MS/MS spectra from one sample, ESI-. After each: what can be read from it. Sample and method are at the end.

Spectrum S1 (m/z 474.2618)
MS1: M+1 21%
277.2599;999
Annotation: Tentative composition C23H41NO7P-. A better scan would help confirm this. RT 4487 s. Energy setting: 35.

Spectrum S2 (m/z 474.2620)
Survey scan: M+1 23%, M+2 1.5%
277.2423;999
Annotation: Tentatively the lipid LPE 18:3 (C23H42NO7P, [M-H]-). A better scan would help confirm this. RT 4490 s. Energy setting: 35.
Fragment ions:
- 277.2423 C18H31NO-•

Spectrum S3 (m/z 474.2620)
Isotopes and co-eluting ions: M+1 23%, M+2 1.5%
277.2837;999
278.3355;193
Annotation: Tentative composition C23H41NO7P-. A better scan would help confirm this. RT 4491 s. Energy setting: 35.

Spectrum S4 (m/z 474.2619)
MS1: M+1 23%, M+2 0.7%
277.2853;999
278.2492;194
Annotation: Tentative composition C23H41NO7P-. A better scan would help confirm this. RT 4493 s. Energy setting: 35.

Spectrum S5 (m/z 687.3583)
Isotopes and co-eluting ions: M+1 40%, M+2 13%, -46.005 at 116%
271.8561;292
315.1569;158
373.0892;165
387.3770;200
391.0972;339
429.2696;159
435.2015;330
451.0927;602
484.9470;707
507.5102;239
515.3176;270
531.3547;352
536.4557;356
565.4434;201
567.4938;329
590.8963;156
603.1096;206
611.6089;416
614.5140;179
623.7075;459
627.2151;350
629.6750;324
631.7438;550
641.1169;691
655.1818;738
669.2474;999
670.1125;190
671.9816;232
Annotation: Tentative composition C34H55O14-. This ion alone may not settle the call. Much of the strong signal is not assigned to this ion. RT 4510 s. Energy setting: 35.

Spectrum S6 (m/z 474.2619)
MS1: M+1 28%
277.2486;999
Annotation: Ion formula C23H41NO7P-; adduct and structure open. A better scan would help confirm this. RT 4512 s. Energy setting: 35.

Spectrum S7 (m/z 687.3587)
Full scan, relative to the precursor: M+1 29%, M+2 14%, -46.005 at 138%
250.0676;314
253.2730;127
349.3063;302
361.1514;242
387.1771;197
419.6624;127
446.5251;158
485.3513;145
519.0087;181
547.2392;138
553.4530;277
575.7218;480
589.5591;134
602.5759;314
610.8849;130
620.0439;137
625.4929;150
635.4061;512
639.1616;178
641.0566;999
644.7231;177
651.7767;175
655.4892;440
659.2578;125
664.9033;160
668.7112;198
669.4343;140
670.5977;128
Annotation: Tentative composition C34H55O14-. This ion alone may not settle the call. Much of the strong signal is not assigned to this ion. RT 4513 s. Energy setting: 35.

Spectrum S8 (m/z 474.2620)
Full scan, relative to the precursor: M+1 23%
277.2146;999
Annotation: Ion formula C23H41NO7P-; adduct and structure open. A better scan would help confirm this. RT 4515 s. Energy setting: 35.

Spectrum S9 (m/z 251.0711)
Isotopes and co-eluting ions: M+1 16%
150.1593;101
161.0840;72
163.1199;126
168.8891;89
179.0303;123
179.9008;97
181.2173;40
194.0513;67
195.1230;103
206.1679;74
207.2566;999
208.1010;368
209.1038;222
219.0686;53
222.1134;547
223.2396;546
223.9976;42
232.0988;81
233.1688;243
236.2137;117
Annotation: Tentative composition C16H11O3-. A better scan would help confirm this. RT 4519 s. Energy setting: 35.

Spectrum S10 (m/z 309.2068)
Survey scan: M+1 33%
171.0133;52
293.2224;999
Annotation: Tentative composition C18H29O4-. Much of the strong signal is not assigned to this ion. RT 4523 s. Energy setting: 35.

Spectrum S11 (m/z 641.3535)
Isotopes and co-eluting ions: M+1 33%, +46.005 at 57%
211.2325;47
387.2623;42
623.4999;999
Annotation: Tentative composition C33H53O12-. A better scan would help confirm this. Much of the strong signal is not assigned to this ion. RT 4524 s. Energy setting: 35.

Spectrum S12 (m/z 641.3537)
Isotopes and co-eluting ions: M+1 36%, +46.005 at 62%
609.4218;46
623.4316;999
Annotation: Tentative composition C33H53O12-. A better scan would help confirm this. Much of the strong signal is not assigned to this ion. RT 4527 s. Energy setting: 35.

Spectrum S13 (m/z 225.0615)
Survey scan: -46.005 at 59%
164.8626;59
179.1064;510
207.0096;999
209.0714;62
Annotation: Tentative composition C7H13O8-. A better scan would help confirm this. Much of the strong signal is not assigned to this ion. RT 4535 s. Energy setting: 35.

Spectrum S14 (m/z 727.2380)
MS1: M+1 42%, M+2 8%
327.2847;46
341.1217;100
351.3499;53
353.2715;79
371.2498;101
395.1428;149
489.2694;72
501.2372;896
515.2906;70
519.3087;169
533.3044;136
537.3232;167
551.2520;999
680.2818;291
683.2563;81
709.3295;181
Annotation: Candidate ion formulas, none certain: C35H44N4O7PS2- (score 0.20, explains 87%). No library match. RT 4541 s. Energy setting: 35.

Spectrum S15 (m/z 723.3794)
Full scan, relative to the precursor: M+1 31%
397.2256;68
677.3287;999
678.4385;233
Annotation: Candidate ion formulas, none certain: C47H51N2O5- (score 0.19, explains 62%). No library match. RT 4542 s. Energy setting: 35.

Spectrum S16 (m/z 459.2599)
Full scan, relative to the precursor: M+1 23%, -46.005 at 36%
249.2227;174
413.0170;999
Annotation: Tentative composition C23H39O9-. Much of the strong signal is not assigned to this ion. RT 4555 s. Energy setting: 35.

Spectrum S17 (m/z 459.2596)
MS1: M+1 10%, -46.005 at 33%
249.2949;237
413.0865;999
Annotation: Tentative composition C23H39O9-. Much of the strong signal is not assigned to this ion. RT 4557 s. Energy setting: 35.

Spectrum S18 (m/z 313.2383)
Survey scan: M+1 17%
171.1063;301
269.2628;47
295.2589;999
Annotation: Tentative composition C18H33O4-. Much of the strong signal is not assigned to this ion. RT 4563 s. Energy setting: 35.

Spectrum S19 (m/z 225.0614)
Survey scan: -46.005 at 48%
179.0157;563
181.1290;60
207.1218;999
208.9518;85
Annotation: Tentative composition C7H13O8-. Much of the strong signal is not assigned to this ion. RT 4577 s. Energy setting: 35.

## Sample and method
Listed for the study as a whole: Petroselinum crispum, blank sample
MS platform: LTQ-FT (Thermo Fisher Scientific)
Sample: tissue: shoot; cultivar: Paramount; treatment: cultivation shelf grown; organism: Petroselinum crispum
Data set: LC-MS analysis of parsley
Repository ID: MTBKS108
